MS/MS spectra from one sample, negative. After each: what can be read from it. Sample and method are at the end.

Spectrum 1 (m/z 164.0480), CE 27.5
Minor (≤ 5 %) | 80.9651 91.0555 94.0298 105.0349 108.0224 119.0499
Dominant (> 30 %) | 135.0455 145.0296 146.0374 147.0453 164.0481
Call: Losses from the precursor: H2O to 146.0374. Candidate ion formulas, none certain: C5H11NO3P- (81% of fragment height). If right, neutral C5H12NO3P, [M-H]-. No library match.

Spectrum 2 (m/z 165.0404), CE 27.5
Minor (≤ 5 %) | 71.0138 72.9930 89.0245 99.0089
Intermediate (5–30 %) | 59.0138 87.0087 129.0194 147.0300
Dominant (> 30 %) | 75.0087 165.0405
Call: Likely Xylonic acid, O=C(O)C(O)C(O)C(O)CO (C5H10O6, [M-H]-). Class: Organooxygen compounds.
Annotated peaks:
  165.0405: precursor
  147.0300: C5H7O5- (loss of H2O)
  129.0194: C5H5O4- (loss of 2 H2O)
  99.0089: C4H3O3- (loss of CH6O3)
  87.0087: C3H3O3- (loss of C2H6O3)
  75.0087: C2H3O3- (loss of C3H6O3)
  72.9930: C2HO3- (loss of C3H8O3)
  59.0138: C2H3O2- acetate or sugar cross-ring ion
Ranked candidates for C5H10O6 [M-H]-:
  Xylonic acid, O=C(O)C(O)C(O)C(O)CO, p=0.79
  something else, p=0.21

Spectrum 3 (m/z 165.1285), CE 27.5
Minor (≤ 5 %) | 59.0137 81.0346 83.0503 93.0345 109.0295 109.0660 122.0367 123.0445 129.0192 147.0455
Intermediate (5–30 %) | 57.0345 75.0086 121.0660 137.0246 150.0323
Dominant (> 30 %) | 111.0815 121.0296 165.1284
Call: C11H17O-; most likely C11H18O as [M-H]-. No structure assigned.

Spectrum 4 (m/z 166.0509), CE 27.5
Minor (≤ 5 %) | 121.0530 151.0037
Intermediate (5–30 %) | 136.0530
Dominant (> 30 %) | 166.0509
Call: C8H8NO3-; most likely C8H9NO3 as [M-H]-. No structure assigned.

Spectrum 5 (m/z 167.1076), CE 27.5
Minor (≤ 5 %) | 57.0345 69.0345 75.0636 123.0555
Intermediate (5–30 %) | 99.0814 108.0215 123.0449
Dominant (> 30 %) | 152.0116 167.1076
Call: Composition C10H15O2-; not identified further.

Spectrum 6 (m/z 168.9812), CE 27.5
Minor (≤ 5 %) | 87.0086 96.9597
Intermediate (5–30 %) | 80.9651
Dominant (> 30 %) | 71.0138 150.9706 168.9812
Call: Likely 3-sulfolactic acid, O=C(O)C(O)CS(=O)(=O)O (C3H6O6S, [M-H]-).
Annotated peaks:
  168.9812: precursor
  150.9706: C3H3O5S- (loss of H2O)
  80.9651: HO3S- (loss of C3H4O3)
  71.0138: C3H3O2- (loss of H2O4S)
Ranked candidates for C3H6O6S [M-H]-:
  3-sulfolactic acid, O=C(O)C(O)CS(=O)(=O)O, p=0.77
  something else, p=0.23

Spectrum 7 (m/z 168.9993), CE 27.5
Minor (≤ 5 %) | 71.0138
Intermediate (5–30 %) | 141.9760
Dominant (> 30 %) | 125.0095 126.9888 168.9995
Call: Reads as magnesium adduct ion (MgC5H5O5-).

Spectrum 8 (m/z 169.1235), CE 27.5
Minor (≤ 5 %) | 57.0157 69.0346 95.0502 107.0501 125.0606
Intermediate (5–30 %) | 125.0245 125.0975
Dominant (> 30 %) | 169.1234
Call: Tentatively the lipid FA 10:1 (C10H18O2, [M-H]-).
Annotated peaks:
  169.1234: precursor
  125.0975: C8H13O- (loss of C2H4O)
  125.0606: C7H9O2- (loss of C3H8)
  107.0501: C7H7O- (loss of C3H10O)
  95.0502: C6H7O- (loss of C4H10O)
  69.0346: C4H5O-

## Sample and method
Study organism: Coptis chinensis
Acquired on: Q Exactive
Project: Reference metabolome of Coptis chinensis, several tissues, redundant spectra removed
